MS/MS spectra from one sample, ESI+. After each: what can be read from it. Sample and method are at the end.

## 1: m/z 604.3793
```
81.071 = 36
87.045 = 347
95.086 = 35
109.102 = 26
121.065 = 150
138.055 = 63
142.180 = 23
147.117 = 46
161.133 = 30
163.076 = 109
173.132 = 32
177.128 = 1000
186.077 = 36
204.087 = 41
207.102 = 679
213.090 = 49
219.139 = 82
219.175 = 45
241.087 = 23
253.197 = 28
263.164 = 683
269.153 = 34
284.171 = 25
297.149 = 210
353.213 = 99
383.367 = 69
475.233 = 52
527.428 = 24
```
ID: By mass alone: 121.065 C8H9O+, 87.045 C4H7O2+. Observed at 10.7 min.

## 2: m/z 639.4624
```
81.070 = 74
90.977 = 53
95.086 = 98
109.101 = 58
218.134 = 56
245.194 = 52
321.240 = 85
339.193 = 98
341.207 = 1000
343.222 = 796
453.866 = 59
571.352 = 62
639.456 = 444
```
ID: By mass alone: 95.086 C7H11+, 81.070 C6H9+. Observed at 10.6 min.

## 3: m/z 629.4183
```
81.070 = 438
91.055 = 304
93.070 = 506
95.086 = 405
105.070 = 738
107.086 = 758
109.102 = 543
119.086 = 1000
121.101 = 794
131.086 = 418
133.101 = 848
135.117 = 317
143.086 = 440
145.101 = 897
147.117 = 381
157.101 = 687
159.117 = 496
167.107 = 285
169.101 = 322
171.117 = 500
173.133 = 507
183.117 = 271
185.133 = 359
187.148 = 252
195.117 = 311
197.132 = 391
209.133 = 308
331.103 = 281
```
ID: Tentative formulas, best first: C34H62O8P+ (92% of fragment height). If right, neutral C34H61O8P, [M+H]+. Assuming C34H62O8P+: peaks explained: 209.133 C16H17+, 197.132 C8H22O3P+, 195.117 C15H15+, 187.148 C14H19+, 185.133 C14H17+, 183.117 C14H15+, 173.133 C13H17+, 171.117 C13H15+, 169.101 C13H13+, 167.107 C10H15O2+, 159.117 C12H15+, 157.101 C12H13+, 147.117 C11H15+, 145.101 C11H13+, 143.086 C11H11+, 135.117 C10H15+, 133.101 C10H13+, 131.086 C10H11+, 121.101 C9H13+, 119.086 C9H11+, 109.102 C8H13+, 107.086 C8H11+, 105.070 C8H9+, 95.086 C7H11+, 93.070 C7H9+, 91.055 C7H7+, 81.070 C6H9+. Observed at 10.8 min.

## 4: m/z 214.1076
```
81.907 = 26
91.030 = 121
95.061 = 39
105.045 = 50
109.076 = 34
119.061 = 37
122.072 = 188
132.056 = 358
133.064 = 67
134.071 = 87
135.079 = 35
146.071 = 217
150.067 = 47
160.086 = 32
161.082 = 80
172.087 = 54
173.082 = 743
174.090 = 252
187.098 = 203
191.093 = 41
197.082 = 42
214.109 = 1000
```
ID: Precursor loses HCN to 187.098. By mass alone: 173.082 C9H9N4+, 172.087 C10H10N3+, 161.082 C8H9N4+, 134.071 C7H8N3+, 132.056 C7H6N3+, 122.072 C6H8N3+, 119.061 C7H7N2+, 105.045 C6H5N2+, 91.030 C5H3N2+. Observed at 11.0 min.

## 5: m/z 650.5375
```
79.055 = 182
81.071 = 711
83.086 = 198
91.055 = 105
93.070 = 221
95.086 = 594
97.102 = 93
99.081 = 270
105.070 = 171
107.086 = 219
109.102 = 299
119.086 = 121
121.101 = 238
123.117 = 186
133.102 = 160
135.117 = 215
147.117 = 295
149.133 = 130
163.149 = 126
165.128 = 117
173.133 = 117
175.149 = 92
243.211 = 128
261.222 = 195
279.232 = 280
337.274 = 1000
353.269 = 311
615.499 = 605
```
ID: Tentative composition C39H72NO6+. Observed at 11.4 min.
Assigned peaks: 79.055 C6H7+ | 81.071 C6H9+ | 83.086 C6H11+ | 91.055 C7H7+ | 93.070 C7H9+ | 95.086 C7H11+ | 97.102 C7H13+ | 99.081 C6H11O+ | 105.070 C8H9+ | 107.086 C8H11+ | 109.102 C8H13+ | 119.086 C9H11+ | 121.101 C9H13+ | 123.117 C9H15+ | 133.102 C10H13+ | 135.117 C10H15+ | 147.117 C11H15+ | 149.133 C11H17+ | 163.149 C12H19+ | 165.128 C11H17O+ | 173.133 C13H17+ | 175.149 C13H19+ | 243.211 C18H27+ | 261.222 C18H29O+ | 337.274 C21H37O3+ | 353.269 C21H37O4+ | 615.499 C39H67O5+ (H2O + NH3 lost)

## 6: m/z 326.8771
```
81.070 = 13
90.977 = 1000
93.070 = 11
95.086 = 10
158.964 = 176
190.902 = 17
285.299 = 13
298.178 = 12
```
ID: Likely salt cluster ion: C2H6O6Cl2Na4K+. Confidence 0.97. Observed at 10.7 min.

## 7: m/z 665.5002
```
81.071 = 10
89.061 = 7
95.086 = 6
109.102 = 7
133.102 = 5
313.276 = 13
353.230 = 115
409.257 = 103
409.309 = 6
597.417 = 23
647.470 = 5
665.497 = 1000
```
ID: Tentative composition C37H70NaO8+. Confidence 0.77. Observed at 10.7 min.
Assigned peaks: 81.071 C6H9+ | 95.086 C7H11+ | 109.102 C8H13+ | 133.102 C10H13+ | 353.230 C18H34NaO5+ | 409.257 C21H38NaO6+ | 665.497 C37H70NaO8+ precursor

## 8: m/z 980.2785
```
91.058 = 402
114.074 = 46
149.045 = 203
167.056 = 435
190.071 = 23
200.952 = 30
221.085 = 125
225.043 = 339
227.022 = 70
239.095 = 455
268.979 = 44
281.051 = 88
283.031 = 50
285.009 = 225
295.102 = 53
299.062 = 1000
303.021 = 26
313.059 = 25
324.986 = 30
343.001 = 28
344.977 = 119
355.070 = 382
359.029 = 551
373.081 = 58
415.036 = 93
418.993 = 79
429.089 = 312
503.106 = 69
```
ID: Reads as siloxane background ion. Confidence 0.95. Observed at 11.3 min.

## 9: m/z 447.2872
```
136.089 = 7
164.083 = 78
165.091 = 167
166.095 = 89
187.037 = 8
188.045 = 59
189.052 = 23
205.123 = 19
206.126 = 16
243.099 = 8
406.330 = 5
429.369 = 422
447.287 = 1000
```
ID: Tentative composition C28H40NaO3+. This scan alone may not settle the call. Observed at 10.7 min.

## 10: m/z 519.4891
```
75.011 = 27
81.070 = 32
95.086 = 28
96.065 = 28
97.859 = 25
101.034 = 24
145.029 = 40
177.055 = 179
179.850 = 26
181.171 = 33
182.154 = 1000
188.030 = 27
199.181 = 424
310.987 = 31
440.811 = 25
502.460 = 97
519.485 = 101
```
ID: Tentative composition C33H63N2O2+. Confidence 0.54. Observed at 10.9 min.
Assigned peaks: 182.154 C11H20NO+ | 199.181 C11H23N2O+ | 519.485 C33H63N2O2+ precursor

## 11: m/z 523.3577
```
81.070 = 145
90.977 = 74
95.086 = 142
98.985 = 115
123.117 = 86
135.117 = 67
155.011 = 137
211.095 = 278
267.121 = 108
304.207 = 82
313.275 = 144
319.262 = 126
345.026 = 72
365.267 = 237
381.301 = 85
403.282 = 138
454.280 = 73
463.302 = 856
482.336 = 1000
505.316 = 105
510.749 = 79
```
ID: By mass alone: 135.117 C10H15+, 123.117 C9H15+, 95.086 C7H11+, 81.070 C6H9+. Observed at 10.6 min.

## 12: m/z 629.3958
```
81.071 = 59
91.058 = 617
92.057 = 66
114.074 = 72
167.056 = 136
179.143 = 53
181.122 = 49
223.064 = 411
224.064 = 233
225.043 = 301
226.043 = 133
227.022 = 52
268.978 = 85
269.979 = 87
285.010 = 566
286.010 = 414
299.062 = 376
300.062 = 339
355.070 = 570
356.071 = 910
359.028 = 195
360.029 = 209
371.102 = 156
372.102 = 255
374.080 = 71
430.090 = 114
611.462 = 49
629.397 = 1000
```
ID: By mass alone: 81.071 C6H9+. Observed at 10.7 min.

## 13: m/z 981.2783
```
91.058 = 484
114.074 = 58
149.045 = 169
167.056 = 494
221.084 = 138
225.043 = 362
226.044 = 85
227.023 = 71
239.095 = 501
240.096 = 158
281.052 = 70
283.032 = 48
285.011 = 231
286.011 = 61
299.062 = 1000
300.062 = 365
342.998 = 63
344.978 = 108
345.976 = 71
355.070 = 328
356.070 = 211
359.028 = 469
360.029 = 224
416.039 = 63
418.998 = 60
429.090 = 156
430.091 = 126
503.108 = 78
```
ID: Reads as siloxane background ion. Confidence 0.95. Observed at 11.1 min.

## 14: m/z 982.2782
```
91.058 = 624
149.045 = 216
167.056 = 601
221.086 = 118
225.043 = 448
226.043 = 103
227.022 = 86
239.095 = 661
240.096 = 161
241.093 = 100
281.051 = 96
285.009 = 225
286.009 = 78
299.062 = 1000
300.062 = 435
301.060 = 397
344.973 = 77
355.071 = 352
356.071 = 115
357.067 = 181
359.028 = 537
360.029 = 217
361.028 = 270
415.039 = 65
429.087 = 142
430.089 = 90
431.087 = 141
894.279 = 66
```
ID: Reads as siloxane background ion. Confidence 0.95. Observed at 11.2 min.

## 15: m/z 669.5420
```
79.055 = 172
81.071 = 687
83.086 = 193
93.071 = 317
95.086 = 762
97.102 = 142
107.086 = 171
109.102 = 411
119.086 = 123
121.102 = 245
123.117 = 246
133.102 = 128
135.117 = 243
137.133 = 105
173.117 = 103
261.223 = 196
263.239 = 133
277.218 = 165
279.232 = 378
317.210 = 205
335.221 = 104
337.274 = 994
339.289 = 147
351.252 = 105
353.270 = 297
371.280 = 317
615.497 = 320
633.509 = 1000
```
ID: By mass alone: 173.117 C9H17O3+, 137.133 C10H17+, 135.117 C10H15+, 133.102 C10H13+, 123.117 C9H15+, 121.102 C9H13+, 119.086 C9H11+, 109.102 C8H13+, 107.086 C8H11+, 97.102 C7H13+, 95.086 C7H11+, 93.071 C7H9+, 83.086 C6H11+, 81.071 C6H9+, 79.055 C6H7+. Observed at 10.6 min.

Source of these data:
Sample origin: Mus musculus
Mass spectrometer: Q Exactive
Material: feces
Extract: methanol-water (4:1)
Method: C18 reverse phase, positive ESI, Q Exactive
Health: healthy
Study: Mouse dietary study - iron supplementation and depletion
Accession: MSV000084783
